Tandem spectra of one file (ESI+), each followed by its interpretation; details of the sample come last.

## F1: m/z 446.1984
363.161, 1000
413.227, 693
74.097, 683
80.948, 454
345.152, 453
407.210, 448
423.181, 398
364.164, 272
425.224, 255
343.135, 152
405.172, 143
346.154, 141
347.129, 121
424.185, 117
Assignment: Low-mass fragments fit 74.097 C4H12N+. Elutes at 7.7 min.

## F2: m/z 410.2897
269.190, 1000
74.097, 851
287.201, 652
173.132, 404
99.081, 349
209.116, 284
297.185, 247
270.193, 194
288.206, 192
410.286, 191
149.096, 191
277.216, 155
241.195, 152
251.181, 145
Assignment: Ion formula probably C23H40NO5+. (p = 0.77). Elutes at 7.9 min.
Peak formulas, by exact mass: 99.081: C6H11O+ | 149.096: C10H13O+ | 173.132: C13H17+ | 277.216: C18H29O2+ (loss of C5H11NO3) | 297.185: C20H25O2+ (loss of C3H15NO3) | 410.286: C23H40NO5+ precursor

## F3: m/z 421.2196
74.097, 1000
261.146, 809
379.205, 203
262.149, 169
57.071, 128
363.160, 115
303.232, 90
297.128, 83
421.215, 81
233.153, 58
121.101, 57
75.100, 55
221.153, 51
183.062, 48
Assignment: Composition C21H34NaO7+; not identified further. Another ion of the same compound would help confirm this. Some main peaks are unassigned, so the spectrum may be mixed. Elutes at 7.8 min.

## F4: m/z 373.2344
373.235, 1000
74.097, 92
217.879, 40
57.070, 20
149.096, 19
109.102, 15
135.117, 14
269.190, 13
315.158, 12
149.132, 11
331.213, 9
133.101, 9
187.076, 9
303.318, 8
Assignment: Composition C21H34NaO4+; not identified further. Another ion of the same compound would help confirm this. Elutes at 7.7 min.

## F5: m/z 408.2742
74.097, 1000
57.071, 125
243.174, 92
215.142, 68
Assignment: Ion formula probably C23H38NO5+. (p = 0.82). Elutes at 7.8 min.
Peak formulas, by exact mass: 57.071: C4H9+ | 215.142: C15H19O+ (loss of C8H19NO4) | 243.174: C17H23O+ (loss of C6H15NO4)

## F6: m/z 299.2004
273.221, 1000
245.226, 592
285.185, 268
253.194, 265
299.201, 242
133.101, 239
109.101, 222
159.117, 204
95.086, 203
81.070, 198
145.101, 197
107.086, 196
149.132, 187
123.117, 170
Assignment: Ion formula probably C20H27O2+. (p = 0.86). Elutes at 7.7 min.
Peak formulas, by exact mass: 81.070: C6H9+ | 95.086: C7H11+ | 107.086: C8H11+ (loss of C12H16O2) | 109.101: C8H13+ (loss of C12H14O2) | 123.117: C9H15+ (loss of C11H12O2) | 145.101: C11H13+ (loss of C9H14O2) | 149.132: C11H17+ (loss of C9H10O2) | 159.117: C12H15+ (loss of C8H12O2) | 285.185: C19H25O2+ (loss of CH2) | 299.201: C20H27O2+ precursor

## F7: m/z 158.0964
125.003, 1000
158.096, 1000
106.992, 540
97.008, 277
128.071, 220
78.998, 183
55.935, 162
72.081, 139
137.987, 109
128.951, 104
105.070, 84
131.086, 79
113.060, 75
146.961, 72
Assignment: Low-mass fragments fit 131.086 C10H11+, 105.070 C8H9+. Elutes at 7.8 min.

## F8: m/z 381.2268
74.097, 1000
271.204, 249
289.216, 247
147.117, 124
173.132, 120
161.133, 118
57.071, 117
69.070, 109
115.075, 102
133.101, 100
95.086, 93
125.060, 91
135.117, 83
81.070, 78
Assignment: Composition C21H33O6+; not identified further. This scan alone may not settle the call. Elutes at 7.8 min.

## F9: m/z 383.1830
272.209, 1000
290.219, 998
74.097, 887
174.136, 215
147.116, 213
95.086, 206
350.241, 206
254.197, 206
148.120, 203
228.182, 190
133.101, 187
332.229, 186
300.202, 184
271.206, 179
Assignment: Low-mass fragments fit 95.086 C7H11+, 74.097 C4H12N+. Elutes at 7.8 min.

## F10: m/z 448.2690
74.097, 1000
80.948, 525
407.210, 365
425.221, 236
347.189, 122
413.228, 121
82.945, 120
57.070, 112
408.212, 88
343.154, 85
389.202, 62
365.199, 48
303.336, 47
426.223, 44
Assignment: Ion formula probably C25H38NO6+. Elutes at 7.8 min.

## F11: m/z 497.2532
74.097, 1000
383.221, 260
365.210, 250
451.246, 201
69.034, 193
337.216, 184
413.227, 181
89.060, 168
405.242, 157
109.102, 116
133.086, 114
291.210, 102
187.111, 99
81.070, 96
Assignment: Ion formula probably C29H37O7+. Elutes at 7.8 min.

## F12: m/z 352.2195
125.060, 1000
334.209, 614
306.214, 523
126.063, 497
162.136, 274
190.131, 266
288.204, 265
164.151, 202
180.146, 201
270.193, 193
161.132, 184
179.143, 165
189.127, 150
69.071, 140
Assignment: Ion formula probably C20H31O5+. The selected precursor is its M+1 isotope peak. Elutes at 7.9 min.

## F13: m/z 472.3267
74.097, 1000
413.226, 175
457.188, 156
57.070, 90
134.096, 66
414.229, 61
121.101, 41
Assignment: Formula candidates: C25H46NO7+ (score 0.35, explains 43%). Low-mass fragments fit 134.096 C9H12N+, 74.097 C4H12N+. Elutes at 7.8 min.

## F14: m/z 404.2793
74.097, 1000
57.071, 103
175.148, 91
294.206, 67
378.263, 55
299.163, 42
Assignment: Ion formula probably C24H38NO4+. Another ion of the same compound would help confirm this. (p = 0.74). Elutes at 7.9 min.
Peak formulas, by exact mass: 57.071: C4H9+ | 74.097: C4H12N+ | 175.148: C13H19+ | 294.206: C17H28NO3+ (loss of C7H10O)

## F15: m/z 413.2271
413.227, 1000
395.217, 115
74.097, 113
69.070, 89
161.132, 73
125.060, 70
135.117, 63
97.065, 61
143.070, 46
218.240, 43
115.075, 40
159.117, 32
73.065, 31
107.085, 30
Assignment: Precursor loses H2O to 395.217. Low-mass fragments fit 161.132 C12H17+, 159.117 C12H15+, 143.070 C7H11O3+, 135.117 C10H15+, 125.060 C7H9O2+, 115.075 C6H11O2+, 107.085 C8H11+, 97.065 C6H9O+, 74.097 C4H12N+, 73.065 C4H9O+. Elutes at 7.8 min.

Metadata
Source given for the study: environmental samples
Mass spectrometer: Q Exactive HF
Preparation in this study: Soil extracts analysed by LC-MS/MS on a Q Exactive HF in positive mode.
Study design: Non-targeted LC-MS/MS profiling of the soil metabolome from a forest, sampled. The runs are soil samples with blanks and pooled QC; no treatment groups are defined.
Material: forest soil
Method: positive mode LC-MS/MS, Q Exactive HF
Setting: forest
Data set: Tuebingen Forest Soil Meta-Metabolome
MassIVE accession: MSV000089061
